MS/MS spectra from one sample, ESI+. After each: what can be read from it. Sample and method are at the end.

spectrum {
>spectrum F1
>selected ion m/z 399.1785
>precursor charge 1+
81.069 : 15, 175.038 : 13, 203.031 : 290 <C9H8NaO4+>, 234.049 : 26
262.045 : 999, 262.104 : 42, 263.051 : 129, 399.178 : 162 <C21H28NaO6+ precursor>
}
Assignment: Tentative composition C21H28NaO6+. Estimated probability 0.51. Retention time: 172 s.

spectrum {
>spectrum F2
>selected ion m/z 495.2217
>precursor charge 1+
43.017 : 999 <C2H3O+>, 43.054 : 409 <C3H7+>, 71.049 : 308 <C4H7O+>, 128.063 : 324 <C10H8+•>
143.085 : 364 <C11H11+>, 147.079 : 321, 160.088 : 271 <C11H12O+•>, 161.095 : 568 <C11H13O+>
169.064 : 224 <C12H9O+>, 171.080 : 385 <C12H11O+>, 173.096 : 285 <C12H13O+>, 189.091 : 797 <C12H13O2+>
199.076 : 211 <C13H11O2+>, 203.106 : 189 <C13H15O2+>, 205.086 : 302 <C12H13O3+>, 213.090 : 315 <C14H13O2+>
231.100 : 285 <C14H15O3+>, 251.092 : 170 <C13H15O5+>
}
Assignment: Tentative composition C25H35O10+. Estimated probability 0.68. Retention time: 179 s.

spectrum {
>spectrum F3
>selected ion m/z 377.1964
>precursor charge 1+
81.069 : 137 <C6H9+>, 95.085 : 53 <C7H11+>, 137.132 : 999 <C10H17+>, 138.135 : 28
139.038 : 43 <C7H7O3+>, 181.049 : 113 <C9H9O4+>, 209.044 : 105 <C10H9O5+>, 211.147 : 32
235.096 : 23, 241.070 : 133 <C11H13O6+>, 257.154 : 31, 261.111 : 32
271.168 : 61 <C18H23O2+>, 285.147 : 167 <C18H21O3+ loss of C3H8O3>, 313.142 : 45 <C19H21O4+ loss of C2H8O2>, 317.174 : 98 <C19H25O4+ loss of C2H4O2>
327.157 : 27, 345.169 : 112 <C20H25O5+ loss of CH4O>
}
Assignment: Likely formula C21H28O6 ([M+H]+, ion C21H29O6+). Estimated probability 0.77. Retention time: 170 s.

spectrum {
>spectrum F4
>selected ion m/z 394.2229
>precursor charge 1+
41.038 : 90 <C3H5+>, 43.054 : 136 <C3H7+>, 57.069 : 114 <C4H9+>, 79.054 : 153 <C6H7+>
81.069 : 999 <C6H9+>, 91.053 : 76 <C7H7+>, 95.049 : 97 <C6H7O+>, 95.085 : 296 <C7H11+>
107.085 : 101 <C8H11+>, 109.101 : 124 <C8H13+>, 121.026 : 94, 123.045 : 93 <C7H7O2+>
135.045 : 78, 137.131 : 267 <C10H17+>, 139.038 : 408 <C7H7O3+>, 149.022 : 80 <C8H5O3+>
149.058 : 130 <C9H9O2+>, 177.016 : 82 <C9H5O4+>
}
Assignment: Tentative composition C21H32NO6+. This ion alone may not settle the call. Estimated probability 0.61. Retention time: 172 s.

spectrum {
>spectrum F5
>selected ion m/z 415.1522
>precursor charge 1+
217.085 : 18, 219.008 : 7, 278.018 : 106 <C11H11KO6+•>, 279.025 : 14 <C11H12KO6+>
355.155 : 13, 359.086 : 7 <C17H20KO6+ loss of C4H8>, 371.156 : 11, 374.126 : 9
412.906 : 5, 415.153 : 999 <C21H28KO6+ precursor>
}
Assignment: Tentative composition C21H28KO6+. This ion alone may not settle the call. Estimated probability 0.71. Retention time: 171 s.

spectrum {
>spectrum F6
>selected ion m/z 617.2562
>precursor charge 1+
189.091 : 98 <C12H13O2+>, 231.103 : 41, 237.087 : 47 <C14H14NaO2+>, 259.097 : 35 <C15H15O4+>
277.106 : 41 <C15H17O5+>, 281.114 : 175 <C16H18NaO3+>, 325.141 : 61, 341.135 : 47
347.149 : 37 <C19H23O6+>, 369.131 : 146, 369.167 : 45, 387.141 : 146
457.184 : 310, 469.183 : 129 <C24H30NaO8+>, 517.205 : 178, 557.236 : 277
558.235 : 39, 617.257 : 999 <C30H42NaO12+ precursor>
}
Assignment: Likely CC=C(C)C(=O)OC1C(C)=C2C(C1OC(=O)CCC)C(C)(OC(C)=O)CC(OC(=O)CCC)C1(O)C2OC(=O)C1(C)O (C30H42O12, [M+Na]+). Estimated probability 0.70. Retention time: 177 s.
Candidates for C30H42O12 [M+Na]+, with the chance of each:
- CC=C(C)C(=O)OC1C(C)=C2C(C1OC(=O)CCC)C(C)(OC(C)=O)CC(OC(=O)CCC)C1(O)C2OC(=O)C1(C)O: 70%
- something else: 30%

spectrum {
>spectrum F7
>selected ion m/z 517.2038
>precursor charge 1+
43.054 : 535 <C3H7+>, 55.054 : 679 <C4H7+>, 71.049 : 623 <C4H7O+>, 81.033 : 50 <C5H5O+>
83.049 : 999 <C5H7O+>, 83.084 : 36, 84.052 : 49, 107.013 : 39
133.063 : 101 <C9H9O+>, 147.043 : 51 <C9H7O2+>, 149.061 : 44, 151.073 : 89 <C7H12NaO2+>
159.101 : 81 <C8H15O3+>, 161.060 : 137 <C10H9O2+>, 181.084 : 361 <C8H14NaO3+>, 191.070 : 111 <C11H11O3+>
207.066 : 65, 209.078 : 37
}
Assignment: [M+Na]+ of C25H34O10; best candidate, uncertain: CC=C(C)C(=O)OC(c1cc(OC)c2c(c1)OCO2)C(C)OC(=O)C(C)(O)C(C)OC(=O)CCC. Estimated probability 0.57. Retention time: 184 s.
Candidates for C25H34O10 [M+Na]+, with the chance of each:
- CC=C(C)C(=O)OC(c1cc(OC)c2c(c1)OCO2)C(C)OC(=O)C(C)(O)C(C)OC(=O)CCC: 57%
- something else: 43%

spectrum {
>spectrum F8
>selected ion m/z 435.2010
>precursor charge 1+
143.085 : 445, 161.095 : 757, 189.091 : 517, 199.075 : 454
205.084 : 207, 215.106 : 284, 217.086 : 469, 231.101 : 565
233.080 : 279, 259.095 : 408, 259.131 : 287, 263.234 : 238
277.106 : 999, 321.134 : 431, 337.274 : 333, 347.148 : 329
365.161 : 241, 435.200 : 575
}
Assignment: Reads as calcium adduct ion (CaC17H35N2O8+). Estimated probability 0.58. Retention time: 178 s.

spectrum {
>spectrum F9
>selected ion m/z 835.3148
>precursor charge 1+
55.053 : 78 <C4H7+>, 83.049 : 999 <C5H7O+>, 99.043 : 68 <C5H7O2+>, 191.068 : 70 <C9H12NaO3+>
207.064 : 79 <C11H11O4+>, 209.079 : 160 <C11H13O4+>, 219.100 : 218 <C13H15O3+>, 235.059 : 142
235.095 : 78, 247.096 : 158 <C14H15O4+>, 261.111 : 155 <C15H17O4+>, 263.092 : 101 <C14H15O5+>
289.104 : 68, 291.122 : 570 <C16H19O5+>, 307.116 : 107, 313.104 : 151
329.099 : 907, 429.152 : 469
}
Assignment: Likely formula C21H26O8 ([2M+Na]+, ion C42H52NaO16+). This ion alone may not settle the call. Estimated probability 0.73. Retention time: 173 s.

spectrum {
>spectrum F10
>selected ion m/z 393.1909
43.017 : 722 <C2H3O+>, 43.054 : 893 <C3H7+>, 57.069 : 322 <C4H9+>, 67.054 : 292 <C5H7+>
71.085 : 297 <C5H11+>, 81.069 : 999 <C6H9+>, 93.070 : 254 <C7H9+>, 95.085 : 766 <C7H11+>
105.070 : 216 <C8H9+>, 119.086 : 226 <C9H11+>, 129.070 : 371 <C10H9+>, 137.132 : 413 <C10H17+>
139.039 : 523 <C7H7O3+>, 143.085 : 231 <C11H11+>, 145.065 : 243 <C10H9O+>, 147.079 : 257 <C10H11O+>
161.095 : 255 <C11H13O+>, 189.090 : 358 <C12H13O2+>
}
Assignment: Tentative composition C21H29O7+. A better scan would help confirm this. Estimated probability 0.77. Retention time: 166 s.

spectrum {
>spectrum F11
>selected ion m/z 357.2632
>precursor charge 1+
55.053 : 614 <C4H7+>, 67.053 : 466 <C5H7+>, 69.070 : 275 <C5H9+>, 71.049 : 287 <C4H7O+>
81.070 : 889 <C6H9+>, 83.050 : 220 <C5H7O+>, 83.085 : 310 <C6H11+>, 95.086 : 348 <C7H11+>
97.099 : 176, 98.976 : 181, 109.101 : 999 <C8H13+>, 121.100 : 291 <C9H13+>
127.006 : 405, 135.117 : 171 <C10H15+>, 139.006 : 696, 161.095 : 331 <C11H13O+>
213.091 : 370, 223.205 : 533 <C15H27O+>
}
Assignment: Tentative composition C20H37O5+. Estimated probability 0.82. Retention time: 176 s.

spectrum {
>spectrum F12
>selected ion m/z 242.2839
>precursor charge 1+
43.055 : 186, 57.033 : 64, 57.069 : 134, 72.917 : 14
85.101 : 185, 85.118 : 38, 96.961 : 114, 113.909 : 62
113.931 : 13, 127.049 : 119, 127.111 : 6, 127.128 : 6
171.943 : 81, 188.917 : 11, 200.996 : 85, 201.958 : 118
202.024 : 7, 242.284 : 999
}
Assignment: Ion formula C16H36N+; adduct and structure open. Retention time: 182 s.

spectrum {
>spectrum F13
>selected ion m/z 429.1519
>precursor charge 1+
43.017 : 171 <C2H3O+>, 43.054 : 135 <C3H7+>, 55.054 : 155 <C4H7+>, 83.049 : 999 <C5H7O+>
83.083 : 59, 99.043 : 63 <C5H7O2+>, 177.054 : 58 <C10H9O3+>, 191.070 : 137 <C11H11O3+>
209.080 : 154 <C11H13O4+>, 219.101 : 183 <C13H15O3+>, 233.117 : 73 <C14H17O3+>, 235.059 : 194 <C12H11O5+>
235.094 : 70, 247.097 : 113 <C14H15O4+>, 261.112 : 59 <C15H17O4+>, 263.090 : 79 <C14H15O5+>
291.124 : 127, 329.099 : 292
}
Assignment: Likely formula C21H26O8 ([M+Na]+, ion C21H26NaO8+). Estimated probability 0.80. Retention time: 174 s.

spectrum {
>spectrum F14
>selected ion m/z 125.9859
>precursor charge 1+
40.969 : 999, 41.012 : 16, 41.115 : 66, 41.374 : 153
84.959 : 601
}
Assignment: Likely inorganic or metal-containing ion. A better scan would help confirm this. Estimated probability 0.75. Retention time: 180 s.

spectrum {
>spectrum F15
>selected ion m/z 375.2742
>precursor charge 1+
57.070 : 212 <C4H9+>, 69.069 : 229 <C5H9+>, 81.070 : 308 <C6H9+>, 83.085 : 401 <C6H11+>
95.085 : 458 <C7H11+>, 97.100 : 202 <C7H13+>, 109.101 : 363 <C8H13+>, 121.101 : 347 <C9H13+>
123.116 : 329 <C9H15+>, 135.116 : 355 <C10H15+>, 149.132 : 390 <C11H17+>, 205.195 : 999 <C15H25+>
223.205 : 710 <C15H27O+>, 251.200 : 212, 269.211 : 443 <C16H29O3+>, 283.226 : 351 <C17H31O3+ loss of C3H8O3>
325.237 : 408 <C19H33O4+ loss of CH6O2>, 357.263 : 292 <C20H37O5+ loss of H2O>
}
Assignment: Likely formula C20H38O6 ([M+H]+, ion C20H39O6+). Estimated probability 0.86. Retention time: 175 s.
Candidates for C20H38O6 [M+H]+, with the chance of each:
- COC(=O)CCCCCCCCCCCCCCC(=O)OCC(O)CO (in silico): 21%
- something else: 79%

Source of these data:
Organism or sample type: Thapsia garganica
Preparation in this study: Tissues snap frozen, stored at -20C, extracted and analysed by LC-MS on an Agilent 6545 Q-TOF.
Title: Thapsia Chemical Defense
